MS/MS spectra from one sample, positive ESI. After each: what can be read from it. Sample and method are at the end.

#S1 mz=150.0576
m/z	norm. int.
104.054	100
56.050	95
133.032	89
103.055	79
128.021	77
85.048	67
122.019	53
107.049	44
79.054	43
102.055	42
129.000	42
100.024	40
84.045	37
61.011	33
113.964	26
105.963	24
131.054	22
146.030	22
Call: Likely Methionine, CSCCC(N)C(=O)O (C5H11NO2S, [M+H]+). Some main peaks are unassigned, so the spectrum may be mixed. Elutes at 34 s.

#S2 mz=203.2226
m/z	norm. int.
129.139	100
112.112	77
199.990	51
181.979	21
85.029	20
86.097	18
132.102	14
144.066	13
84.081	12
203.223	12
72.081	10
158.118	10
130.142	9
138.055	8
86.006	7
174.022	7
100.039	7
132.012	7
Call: Likely formula C10H26N4 ([M+H]+, ion C10H27N4+). Some main peaks are unassigned, so the spectrum may be mixed. Elutes at 35 s.

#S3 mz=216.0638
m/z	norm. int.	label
85.029	100	C4H5O2+
62.060	80	C2H8NO+
172.133	58
72.081	53	C4H10N+
84.082	29	C5H10N+
155.072	17
86.097	15	C5H12N+
98.985	15	H4O4P+
173.083	14
197.954	14
90.056	13	C3H8NO2+
70.066	13	C4H8N+
159.067	12
149.014	12
194.946	12
198.055	12
104.071	11	C4H10NO2+
158.120	11
Call: Likely glycerol-3-phosphoethanolamine, NCCOP(=O)(O)OCC(O)CO (C5H14NO6P, [M+H]+). Elutes at 43 s.
Ranked candidates for C5H14NO6P [M+H]+: glycerol-3-phosphoethanolamine, NCCOP(=O)(O)OCC(O)CO, p=0.83; not listed, p=0.17

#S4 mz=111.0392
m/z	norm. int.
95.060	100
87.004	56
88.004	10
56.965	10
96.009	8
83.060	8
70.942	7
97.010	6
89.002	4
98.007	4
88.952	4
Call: No annotation. Elutes at 45 s.

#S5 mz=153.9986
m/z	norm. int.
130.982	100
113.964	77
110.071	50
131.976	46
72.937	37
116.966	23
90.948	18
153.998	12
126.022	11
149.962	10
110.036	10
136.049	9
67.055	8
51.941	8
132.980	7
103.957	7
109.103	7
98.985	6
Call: Likely inorganic or metal-containing ion. A better scan would help confirm this. Elutes at 47 s.

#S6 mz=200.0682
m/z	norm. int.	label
98.984	100	C2H4KO2+
74.097	88	C4H12N+
127.016	46	C4H8KO2+
176.982	36
114.055	31	C5H8NO2+
100.076	28	C5H10NO+
128.953	26
146.963	26
177.959	26
131.976	23
155.977	20
126.024	16
149.987	16
148.020	10
136.063	8
158.963	8
153.958	7
159.970	7
Call: Tentative composition C7H15KNO3+. This ion alone may not settle the call. Elutes at 53 s.

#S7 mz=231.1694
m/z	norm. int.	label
85.029	100	C4H5O2+
86.097	76	C5H12N+
72.081	52	C4H10N+
208.962	14
60.082	12	C3H10N+
173.083	12
84.960	6
173.002	4
70.066	3
74.061	3
191.936	3
174.129	3
146.963	3
Call: Likely formula C11H22N2O3 ([M+H]+, ion C11H23N2O3+). Likely class: Carboxylic acids and derivatives. Elutes at 57 s.
Ranked candidates for C11H22N2O3 [M+H]+: Valylleucine, CC(C)CC(NC(=O)C(N)C(C)C)C(=O)O, p=0.07; ValylIsoleucine, CCC(C)C(NC(=O)C(N)C(C)C)C(=O)O, p=0.07; not listed, p=0.86

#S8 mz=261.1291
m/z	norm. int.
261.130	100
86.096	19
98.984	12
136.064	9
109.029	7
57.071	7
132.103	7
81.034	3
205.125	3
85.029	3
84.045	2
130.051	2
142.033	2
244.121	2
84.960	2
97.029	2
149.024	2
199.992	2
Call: By mass alone: 85.029 C4H5O2+, 84.045 C4H6NO+, 81.034 C5H5O+, 57.071 C4H9+. Elutes at 58 s.

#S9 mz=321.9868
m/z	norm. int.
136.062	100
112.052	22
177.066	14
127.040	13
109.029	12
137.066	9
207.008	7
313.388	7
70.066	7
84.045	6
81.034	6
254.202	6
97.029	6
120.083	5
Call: By mass alone: 127.040 C6H7O3+, 109.029 C6H5O2+, 84.045 C4H6NO+, 70.066 C4H8N+. Elutes at 60 s.

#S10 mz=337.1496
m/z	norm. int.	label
177.103	100	C10H13N2O+
120.081	82	C8H10N+
136.064	25	C7H8N2O+•
205.100	20
86.097	14	C5H12N+
204.035	12
97.029	11	C5H5O2+
133.062	10	C4H9N2O3+
178.107	9
76.040	7	C2H6NO2+
70.066	6	C4H8N+
84.081	6	C5H10N+
102.027	6
315.887	5
121.086	5
263.993	5
115.061	5
71.992	4
Call: [M+H]+ of C15H20N4O5; a weak lead is NCC(=O)NC(Cc1ccccc1)C(=O)NCC(=O)NCC(=O)O or something close to it. Likely class: Polypeptides. Elutes at 61 s.
Ranked candidates for C15H20N4O5 [M+H]+: NCC(=O)NC(Cc1ccccc1)C(=O)NCC(=O)NCC(=O)O, p=0.64; not listed, p=0.36

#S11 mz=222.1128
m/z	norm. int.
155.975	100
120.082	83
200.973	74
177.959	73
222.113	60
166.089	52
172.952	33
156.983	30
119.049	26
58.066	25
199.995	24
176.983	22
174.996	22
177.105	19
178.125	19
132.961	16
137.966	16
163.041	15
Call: Tentative composition C12H16NO3+. A better scan would help confirm this. Some main peaks are unassigned, so the spectrum may be mixed. Elutes at 64 s.

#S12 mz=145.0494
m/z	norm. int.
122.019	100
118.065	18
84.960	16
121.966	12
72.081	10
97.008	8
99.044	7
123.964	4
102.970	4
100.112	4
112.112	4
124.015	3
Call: Composition C6H9O4+; not identified further. Some main peaks are unassigned, so the spectrum may be mixed. Elutes at 69 s.

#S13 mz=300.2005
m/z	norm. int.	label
89.060	100	C4H9O2+
136.062	55
133.086	47	C6H13O3+
283.174	34	C12H27O7+
177.113	18
177.067	14
86.097	12
70.066	11
164.058	5
97.029	5	C5H5O2+
148.063	4
178.074	4
268.893	4
72.081	3
129.104	3
134.091	3
Call: Likely Hexaethylene glycol, OCCOCCOCCOCCOCCOCCO (C12H26O7, [M+NH4]+). Likely class: Organooxygen compounds. Elutes at 91 s.
Ranked candidates for C12H26O7 [M+NH4]+: Hexaethylene glycol, OCCOCCOCCOCCOCCOCCO, p=0.83; not listed, p=0.17

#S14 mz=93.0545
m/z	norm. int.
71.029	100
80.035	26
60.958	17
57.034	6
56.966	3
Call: Composition C3H9O3+; not identified further. Some main peaks are unassigned, so the spectrum may be mixed. Elutes at 92 s.

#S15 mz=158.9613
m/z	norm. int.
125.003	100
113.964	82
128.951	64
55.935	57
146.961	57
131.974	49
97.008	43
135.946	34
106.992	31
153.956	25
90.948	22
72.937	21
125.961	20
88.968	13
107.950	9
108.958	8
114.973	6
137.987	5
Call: Likely inorganic or metal-containing ion. Elutes at 92 s.

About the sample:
Organism: Mus musculus
Mass spectrometer: Q-Exactive
Preparation in this study: Small molecules extracted from frozen mesenteric lymph nodes; analysed on a Q-Exactive mass spectrometer.
Sample metadata: genotype: LDLR knockout; time: 6 weeks; material: mesenteric lymph node; treatment: room air control; medium: high-fat diet; latitude and longitude as deposited: 32.84 N, 117.26 W
Project: Mouse Mesenteric Lymph Node Metabolites
